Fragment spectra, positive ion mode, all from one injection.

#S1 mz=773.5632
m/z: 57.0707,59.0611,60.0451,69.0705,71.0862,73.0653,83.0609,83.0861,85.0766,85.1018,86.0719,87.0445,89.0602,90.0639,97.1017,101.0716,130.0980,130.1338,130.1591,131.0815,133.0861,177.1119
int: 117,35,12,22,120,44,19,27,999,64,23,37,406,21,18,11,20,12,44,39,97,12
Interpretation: Fragments with one fitting formula: 133.0861 C6H13O3+, 89.0602 C4H9O2+, 85.1018 C6H13+, 85.0766 C4H9N2+, 71.0862 C5H11+. RT = 9.0 min

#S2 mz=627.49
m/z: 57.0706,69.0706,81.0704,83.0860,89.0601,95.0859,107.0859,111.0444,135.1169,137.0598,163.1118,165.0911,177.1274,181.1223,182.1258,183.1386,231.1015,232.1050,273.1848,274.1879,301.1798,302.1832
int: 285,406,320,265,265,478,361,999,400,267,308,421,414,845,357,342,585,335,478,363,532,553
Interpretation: Fragments with one fitting formula: 163.1118 C11H15O+, 135.1169 C10H15+, 111.0444 C6H7O2+, 107.0859 C8H11+, 95.0859 C7H11+, 89.0601 C4H9O2+, 83.0860 C6H11+, 81.0704 C6H9+. RT = 9.1 min

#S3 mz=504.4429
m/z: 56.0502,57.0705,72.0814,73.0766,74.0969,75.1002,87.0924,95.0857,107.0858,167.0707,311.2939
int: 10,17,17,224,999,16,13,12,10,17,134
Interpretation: Fragments with one fitting formula: 74.0969 C4H12N+, 73.0766 C3H9N2+. RT = 9.1 min

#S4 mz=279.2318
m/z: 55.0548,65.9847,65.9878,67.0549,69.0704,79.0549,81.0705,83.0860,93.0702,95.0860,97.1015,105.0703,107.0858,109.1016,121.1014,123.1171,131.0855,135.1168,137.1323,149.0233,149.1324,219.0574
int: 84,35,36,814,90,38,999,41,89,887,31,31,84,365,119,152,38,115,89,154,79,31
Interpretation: Fragments with one fitting formula: 149.1324 C11H17+, 137.1323 C10H17+, 135.1168 C10H15+, 123.1171 C9H15+, 109.1016 C8H13+, 107.0858 C8H11+, 95.0860 C7H11+, 93.0702 C7H9+, 81.0705 C6H9+, 69.0704 C5H9+, 55.0548 C4H7+. RT = 9.4 min

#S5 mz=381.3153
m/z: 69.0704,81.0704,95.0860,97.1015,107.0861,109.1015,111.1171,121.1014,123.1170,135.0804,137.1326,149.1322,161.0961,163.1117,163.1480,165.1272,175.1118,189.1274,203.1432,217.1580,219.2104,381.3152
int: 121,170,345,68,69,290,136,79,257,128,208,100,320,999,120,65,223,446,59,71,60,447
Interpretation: Fragments with one fitting formula: 163.1480 C12H19+, 163.1117 C11H15O+, 137.1326 C10H17+, 135.0804 C9H11O+, 123.1170 C9H15+, 111.1171 C8H15+, 109.1015 C8H13+, 107.0861 C8H11+, 97.1015 C7H13+, 95.0860 C7H11+, 81.0704 C6H9+, 69.0704 C5H9+. RT = 9.7 min

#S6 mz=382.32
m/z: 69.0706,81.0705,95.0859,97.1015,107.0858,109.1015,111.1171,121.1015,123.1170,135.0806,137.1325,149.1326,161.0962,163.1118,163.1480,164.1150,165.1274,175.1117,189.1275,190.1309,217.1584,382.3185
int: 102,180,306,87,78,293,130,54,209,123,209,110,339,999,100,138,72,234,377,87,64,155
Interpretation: Fragments with one fitting formula: 165.1274 C11H17O+, 163.1480 C12H19+, 163.1118 C11H15O+, 149.1326 C11H17+, 137.1325 C10H17+, 135.0806 C9H11O+, 123.1170 C9H15+, 111.1171 C8H15+, 109.1015 C8H13+, 107.0858 C8H11+, 97.1015 C7H13+, 95.0859 C7H11+, 81.0705 C6H9+. RT = 9.7 min

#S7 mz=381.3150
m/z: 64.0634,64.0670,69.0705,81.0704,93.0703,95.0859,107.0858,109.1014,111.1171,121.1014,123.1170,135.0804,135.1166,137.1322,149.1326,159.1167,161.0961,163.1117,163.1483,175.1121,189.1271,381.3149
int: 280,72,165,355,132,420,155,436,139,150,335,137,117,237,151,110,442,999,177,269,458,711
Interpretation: Fragments with one fitting formula: 163.1483 C12H19+, 163.1117 C11H15O+, 161.0961 C11H13O+, 159.1167 C12H15+, 149.1326 C11H17+, 135.1166 C10H15+, 135.0804 C9H11O+, 123.1170 C9H15+, 111.1171 C8H15+, 109.1014 C8H13+, 107.0858 C8H11+, 95.0859 C7H11+, 93.0703 C7H9+, 81.0704 C6H9+. RT = 10.0 min

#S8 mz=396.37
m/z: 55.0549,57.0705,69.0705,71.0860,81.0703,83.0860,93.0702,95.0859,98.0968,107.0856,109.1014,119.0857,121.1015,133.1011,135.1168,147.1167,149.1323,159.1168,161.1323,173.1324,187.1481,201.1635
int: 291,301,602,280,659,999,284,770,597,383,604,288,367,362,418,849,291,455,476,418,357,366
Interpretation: Fragments with one fitting formula: 173.1324 C13H17+, 161.1323 C12H17+, 159.1168 C12H15+, 149.1323 C11H17+, 147.1167 C11H15+, 135.1168 C10H15+, 133.1011 C10H13+, 119.0857 C9H11+, 109.1014 C8H13+, 107.0856 C8H11+, 98.0968 C6H12N+, 95.0859 C7H11+, 93.0702 C7H9+, 83.0860 C6H11+, 81.0703 C6H9+, 71.0860 C5H11+, 69.0705 C5H9+. RT = 10.0 min

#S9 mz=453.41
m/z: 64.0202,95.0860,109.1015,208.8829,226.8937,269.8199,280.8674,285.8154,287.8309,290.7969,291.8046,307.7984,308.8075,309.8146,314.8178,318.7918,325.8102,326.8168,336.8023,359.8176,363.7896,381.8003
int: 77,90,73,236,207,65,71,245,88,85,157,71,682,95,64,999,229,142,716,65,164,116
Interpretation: Fragments with one fitting formula: 109.1015 C8H13+, 95.0860 C7H11+. RT = 10.2 min

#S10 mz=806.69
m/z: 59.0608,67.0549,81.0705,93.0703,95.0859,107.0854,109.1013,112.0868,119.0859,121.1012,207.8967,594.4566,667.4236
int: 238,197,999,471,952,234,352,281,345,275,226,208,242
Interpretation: Fragments with one fitting formula: 119.0859 C9H11+, 112.0868 C5H10N3+, 109.1013 C8H13+, 107.0854 C8H11+, 95.0859 C7H11+, 93.0703 C7H9+, 81.0705 C6H9+, 67.0549 C5H7+, 59.0608 C2H7N2+. RT = 10.2 min

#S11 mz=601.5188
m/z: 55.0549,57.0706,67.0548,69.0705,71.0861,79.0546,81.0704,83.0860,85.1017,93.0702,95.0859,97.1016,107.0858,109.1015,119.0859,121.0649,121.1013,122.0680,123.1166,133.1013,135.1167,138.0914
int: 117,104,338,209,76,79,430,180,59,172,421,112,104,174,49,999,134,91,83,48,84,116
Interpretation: Fragments with one fitting formula: 138.0914 C8H12NO+, 135.1167 C10H15+, 123.1166 C9H15+, 121.0649 C8H9O+, 109.1015 C8H13+, 107.0858 C8H11+, 97.1016 C7H13+, 95.0859 C7H11+, 93.0702 C7H9+, 85.1017 C6H13+, 83.0860 C6H11+, 81.0704 C6H9+, 79.0546 C6H7+, 71.0861 C5H11+, 69.0705 C5H9+, 67.0548 C5H7+. RT = 10.5 min

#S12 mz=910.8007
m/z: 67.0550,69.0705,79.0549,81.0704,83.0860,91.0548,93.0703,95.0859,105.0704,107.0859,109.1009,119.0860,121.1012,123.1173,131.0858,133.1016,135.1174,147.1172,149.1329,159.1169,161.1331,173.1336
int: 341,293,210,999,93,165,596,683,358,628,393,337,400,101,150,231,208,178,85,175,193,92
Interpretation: Fragments with one fitting formula: 161.1331 C12H17+, 159.1169 C12H15+, 149.1329 C11H17+, 147.1172 C11H15+, 135.1174 C10H15+, 133.1016 C10H13+, 131.0858 C10H11+, 123.1173 C9H15+, 119.0860 C9H11+, 109.1009 C8H13+, 107.0859 C8H11+, 105.0704 C8H9+, 95.0859 C7H11+, 93.0703 C7H9+, 91.0548 C7H7+, 83.0860 C6H11+, 81.0704 C6H9+, 79.0549 C6H7+. RT = 10.9 min

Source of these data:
Source: Euphorbiaceae
Acquired on: Q-Exactive Plus
Preparation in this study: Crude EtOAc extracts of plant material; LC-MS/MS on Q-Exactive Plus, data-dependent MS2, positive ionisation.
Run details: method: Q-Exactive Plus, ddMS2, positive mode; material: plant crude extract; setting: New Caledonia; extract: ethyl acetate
Dataset: New Caledonian Euphorbiaceae part2
